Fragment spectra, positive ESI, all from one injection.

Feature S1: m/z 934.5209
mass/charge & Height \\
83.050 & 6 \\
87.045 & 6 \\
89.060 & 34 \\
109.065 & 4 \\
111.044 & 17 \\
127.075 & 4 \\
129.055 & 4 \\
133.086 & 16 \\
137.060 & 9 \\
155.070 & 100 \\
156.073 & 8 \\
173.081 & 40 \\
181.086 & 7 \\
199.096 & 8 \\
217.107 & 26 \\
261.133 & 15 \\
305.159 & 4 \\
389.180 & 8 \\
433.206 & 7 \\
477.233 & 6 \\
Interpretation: Small ions: 89.060 C4H9O2+, 87.045 C4H7O2+. Retention time: 4.5 min.

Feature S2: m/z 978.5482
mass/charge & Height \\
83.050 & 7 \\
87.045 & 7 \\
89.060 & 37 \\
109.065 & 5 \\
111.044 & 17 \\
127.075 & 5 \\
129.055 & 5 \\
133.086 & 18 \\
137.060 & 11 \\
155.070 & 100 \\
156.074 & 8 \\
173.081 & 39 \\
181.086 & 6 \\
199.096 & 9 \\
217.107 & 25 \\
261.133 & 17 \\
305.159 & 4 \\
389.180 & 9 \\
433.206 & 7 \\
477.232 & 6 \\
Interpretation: Small ions: 89.060 C4H9O2+, 87.045 C4H7O2+. Retention time: 4.5 min.

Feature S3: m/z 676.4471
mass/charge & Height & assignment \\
87.045 & 14 & C4H7O2+ \\
89.060 & 78 & C4H9O2+ \\
103.076 & 100 & C5H11O2+ \\
104.079 & 6 &  \\
133.086 & 50 &  \\
147.101 & 44 & C7H15O3+ \\
177.112 & 16 & C8H17O4+ \\
Interpretation: C31H66NO14+; most likely C31H62O14 as [M+NH4]+. No structure assigned. Retention time: 4.5 min.

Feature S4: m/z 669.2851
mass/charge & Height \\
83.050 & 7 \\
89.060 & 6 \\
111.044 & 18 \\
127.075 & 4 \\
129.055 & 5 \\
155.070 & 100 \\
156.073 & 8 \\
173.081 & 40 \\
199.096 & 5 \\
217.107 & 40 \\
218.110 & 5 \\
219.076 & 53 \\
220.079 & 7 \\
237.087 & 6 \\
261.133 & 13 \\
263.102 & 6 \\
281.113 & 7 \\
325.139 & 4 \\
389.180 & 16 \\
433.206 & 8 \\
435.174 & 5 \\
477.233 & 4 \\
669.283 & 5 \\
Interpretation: Small ions: 89.060 C4H9O2+. Retention time: 4.6 min.

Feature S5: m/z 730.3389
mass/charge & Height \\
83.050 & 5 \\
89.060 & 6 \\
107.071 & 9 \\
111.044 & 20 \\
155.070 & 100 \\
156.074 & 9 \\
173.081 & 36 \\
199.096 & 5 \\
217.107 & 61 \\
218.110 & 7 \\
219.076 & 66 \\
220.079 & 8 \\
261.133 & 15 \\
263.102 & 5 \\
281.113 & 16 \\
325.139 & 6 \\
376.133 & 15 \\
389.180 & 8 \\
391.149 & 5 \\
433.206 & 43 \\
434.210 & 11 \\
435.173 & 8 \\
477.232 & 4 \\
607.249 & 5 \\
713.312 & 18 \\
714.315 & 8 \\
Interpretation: Mass differences fit NH3 to 713.312. Small ions: 89.060 C4H9O2+. Retention time: 4.6 min.

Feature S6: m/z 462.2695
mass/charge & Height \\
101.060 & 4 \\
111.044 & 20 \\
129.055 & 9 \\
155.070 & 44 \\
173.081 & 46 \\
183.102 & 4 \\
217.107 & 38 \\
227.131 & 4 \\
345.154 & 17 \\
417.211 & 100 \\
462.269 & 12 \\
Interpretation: Mass differences fit C2H7N to 417.211. Formula candidates: C22H40NO9+ (96% of fragment height). Retention time: 4.6 min.

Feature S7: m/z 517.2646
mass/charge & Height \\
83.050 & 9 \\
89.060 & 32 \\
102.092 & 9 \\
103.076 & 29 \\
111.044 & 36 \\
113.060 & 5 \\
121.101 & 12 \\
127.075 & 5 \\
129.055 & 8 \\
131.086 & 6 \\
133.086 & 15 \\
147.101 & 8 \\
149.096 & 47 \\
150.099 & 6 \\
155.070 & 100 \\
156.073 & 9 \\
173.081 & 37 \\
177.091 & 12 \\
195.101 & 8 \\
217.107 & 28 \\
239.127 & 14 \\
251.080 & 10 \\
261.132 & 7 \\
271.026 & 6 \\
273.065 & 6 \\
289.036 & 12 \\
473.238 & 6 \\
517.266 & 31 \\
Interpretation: Small ions: 89.060 C4H9O2+. Formula candidates: C26H37N4O7+ (96% of fragment height). Retention time: 4.6 min.

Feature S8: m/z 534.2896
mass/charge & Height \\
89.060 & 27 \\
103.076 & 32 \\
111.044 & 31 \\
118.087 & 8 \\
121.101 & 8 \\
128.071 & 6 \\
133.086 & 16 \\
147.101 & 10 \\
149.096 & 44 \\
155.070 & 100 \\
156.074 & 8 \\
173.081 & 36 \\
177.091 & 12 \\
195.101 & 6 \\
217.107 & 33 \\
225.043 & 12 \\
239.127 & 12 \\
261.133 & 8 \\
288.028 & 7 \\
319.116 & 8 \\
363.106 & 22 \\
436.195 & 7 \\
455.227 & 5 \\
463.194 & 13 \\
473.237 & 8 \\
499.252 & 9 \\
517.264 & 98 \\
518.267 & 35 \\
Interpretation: Mass differences fit NH3 to 517.264. Small ions: 118.087 C5H12NO2+, 89.060 C4H9O2+. Formula candidates: C25H44NO11+ (89% of fragment height). Retention time: 4.6 min.

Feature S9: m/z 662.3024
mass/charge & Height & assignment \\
89.060 & 16 & C4H9O2+ \\
103.076 & 11 & C5H11O2+ \\
107.071 & 23 & C4H11O3+ \\
111.044 & 26 & C6H7O2+ \\
149.071 & 65 & C8H9N2O+ \\
155.070 & 100 &  \\
173.081 & 39 &  \\
175.050 & 9 & C9H7N2O2+ \\
175.086 & 9 &  \\
193.097 & 54 & C10H13N2O2+ \\
217.107 & 76 &  \\
218.110 & 9 &  \\
219.076 & 93 & C11H11N2O3+ \\
220.079 & 12 &  \\
241.097 & 9 & C14H13N2O2+ \\
255.133 & 13 &  \\
259.107 & 38 & C14H15N2O3+ \\
261.133 & 13 &  \\
281.113 & 29 &  \\
321.144 & 9 &  \\
323.113 & 14 &  \\
342.115 & 16 &  \\
365.170 & 64 &  \\
366.173 & 16 &  \\
391.149 & 8 &  \\
435.175 & 8 &  \\
645.276 & 48 & C31H41N4O11+ (NH3 lost) \\
646.278 & 21 &  \\
Interpretation: Ion formula probably C31H44N5O11+. Retention time: 4.7 min.

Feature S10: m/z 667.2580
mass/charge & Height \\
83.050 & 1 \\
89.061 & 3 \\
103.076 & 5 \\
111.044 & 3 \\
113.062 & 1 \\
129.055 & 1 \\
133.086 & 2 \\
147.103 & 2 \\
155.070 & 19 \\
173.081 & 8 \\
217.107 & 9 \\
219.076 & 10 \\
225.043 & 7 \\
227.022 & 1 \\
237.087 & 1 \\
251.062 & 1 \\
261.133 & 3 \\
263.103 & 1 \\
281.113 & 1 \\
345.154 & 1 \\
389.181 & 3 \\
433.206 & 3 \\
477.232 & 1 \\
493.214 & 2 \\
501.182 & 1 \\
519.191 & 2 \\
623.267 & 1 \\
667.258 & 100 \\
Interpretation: Small ions: 113.062 C6H9O2+, 89.061 C4H9O2+. Retention time: 4.7 min.

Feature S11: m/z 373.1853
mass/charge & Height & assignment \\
83.050 & 8 & C5H7O+ \\
101.060 & 11 & C5H9O2+ \\
111.044 & 30 & C6H7O2+ \\
129.055 & 15 & C6H9O3+ \\
155.070 & 51 &  \\
156.073 & 5 &  \\
173.081 & 100 &  \\
174.084 & 11 &  \\
227.127 & 6 & C12H19O4+ \\
245.138 & 5 & C12H21O5+ \\
373.185 & 25 & C18H29O8+ (precursor) \\
Interpretation: C18H29O8+; most likely C18H28O8 as [M+H]+. No structure assigned. Retention time: 4.7 min.
Candidates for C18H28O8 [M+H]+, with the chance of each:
  O=C1CCCCC(=O)OCCOC(=O)CCCCC(=O)OCCCCO1 (in silico): 12%
  O=C1CCCCC(=O)OCCCCOC(=O)CCC(=O)OCCCCO1 (in silico): 3%
  not listed: 85%

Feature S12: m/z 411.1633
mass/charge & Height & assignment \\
83.050 & 1 & C5H7O+ \\
83.086 & 3 & C6H11+ \\
85.066 & 2 & C5H9O+ \\
87.045 & 3 & C4H7O2+ \\
89.060 & 7 & C4H9O2+ \\
100.053 & 1 &  \\
101.061 & 1 & C5H9O2+ \\
103.076 & 6 & C5H11O2+ \\
111.046 & 4 & C6H7O2+ \\
113.061 & 1 & C6H9O2+ \\
129.092 & 1 & C7H13O2+ \\
133.086 & 4 &  \\
140.032 & 2 &  \\
147.102 & 1 & C7H15O3+ \\
149.073 & 2 &  \\
155.070 & 11 &  \\
156.076 & 2 &  \\
173.083 & 4 &  \\
193.061 & 3 &  \\
193.099 & 1 &  \\
208.102 & 3 &  \\
211.074 & 1 &  \\
217.111 & 2 &  \\
219.078 & 1 &  \\
227.025 & 3 &  \\
229.005 & 2 &  \\
261.137 & 1 &  \\
411.161 & 100 & C18H28NaO9+ (precursor) \\
Interpretation: [M+Na]+ of C18H28O9; best candidate, uncertain: 1,4,7,14,17-pentaoxacyclotricosane-8,13,18,23-tetrone, O=C1CCCCC(=O)OCCOC(=O)CCCCC(=O)OCCOCCO1. Another ion of the same compound would help confirm this. Retention time: 4.7 min.

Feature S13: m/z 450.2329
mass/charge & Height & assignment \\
83.050 & 5 & C5H7O+ \\
99.044 & 5 & C5H7O2+ \\
101.060 & 6 & C5H9O2+ \\
111.044 & 14 & C6H7O2+ \\
155.070 & 100 &  \\
156.073 & 10 &  \\
173.081 & 21 &  \\
217.107 & 18 & C10H17O5+ \\
389.180 & 9 & C18H29O9+ (C2H7NO lost) \\
433.206 & 73 & C20H33O10+ (NH3 lost) \\
434.210 & 21 &  \\
Interpretation: [M+NH4]+ of C20H32O10, probably 1,4,7,14,17,20-hexaoxacyclohexacosane-8,13,21,26-tetrone, O=C1CCCCC(=O)OCCOCCOC(=O)CCCCC(=O)OCCOCCO1. Class: Carboxylic acids and derivatives. Retention time: 4.7 min.
Candidates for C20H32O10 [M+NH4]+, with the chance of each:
  1,4,7,14,17,20-hexaoxacyclohexacosane-8,13,21,26-tetrone, O=C1CCCCC(=O)OCCOCCOC(=O)CCCCC(=O)OCCOCCO1: 74%
  not listed: 26%

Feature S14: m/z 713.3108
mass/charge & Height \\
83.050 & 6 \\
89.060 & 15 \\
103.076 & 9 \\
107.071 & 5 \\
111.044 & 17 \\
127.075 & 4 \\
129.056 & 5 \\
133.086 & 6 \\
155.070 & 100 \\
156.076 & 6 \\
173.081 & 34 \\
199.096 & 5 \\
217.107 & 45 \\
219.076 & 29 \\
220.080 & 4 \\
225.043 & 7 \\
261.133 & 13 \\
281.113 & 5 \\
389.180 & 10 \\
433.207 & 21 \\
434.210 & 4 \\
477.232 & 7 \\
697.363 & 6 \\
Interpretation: Small ions: 89.060 C4H9O2+. Retention time: 4.7 min.

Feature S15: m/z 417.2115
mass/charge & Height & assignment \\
83.050 & 13 & C5H7O+ \\
101.060 & 14 & C5H9O2+ \\
111.044 & 48 & C6H7O2+ \\
127.075 & 6 & C7H11O2+ \\
129.055 & 20 & C6H9O3+ \\
147.065 & 4 & C6H11O4+ \\
155.070 & 100 &  \\
156.073 & 10 &  \\
173.081 & 80 &  \\
174.084 & 8 &  \\
183.101 & 6 & C10H15O3+ \\
217.107 & 50 & C10H17O5+ \\
218.110 & 6 &  \\
227.128 & 6 & C12H19O4+ \\
345.154 & 18 & C16H25O8+ (C4H8O lost) \\
417.211 & 32 & C20H33O9+ (precursor) \\
Interpretation: C20H33O9+; most likely C20H32O9 as [M+H]+. No structure assigned. Retention time: 4.7 min.
Candidates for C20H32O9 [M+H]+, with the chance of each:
  O=C1CCCCC(=O)OCCOCCOC(=O)CCCCC(=O)OCCCCO1 (in silico): 12%
  CC1CCOC(=O)CCCCC(=O)OCCOCCOC(=O)CCCCC(=O)O1 (in silico): 3%
  not listed: 85%

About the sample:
Source: Homo sapiens
Instrument: Q Exactive
Preparation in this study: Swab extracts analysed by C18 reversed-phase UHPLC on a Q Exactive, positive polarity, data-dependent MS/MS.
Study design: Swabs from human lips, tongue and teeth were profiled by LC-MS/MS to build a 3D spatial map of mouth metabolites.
Material: mouth swab
Method: C18 RP-UHPLC, Q Exactive, positive mode
Title: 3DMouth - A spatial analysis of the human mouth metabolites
Keywords: Human, Swab, Mouth, Teeth
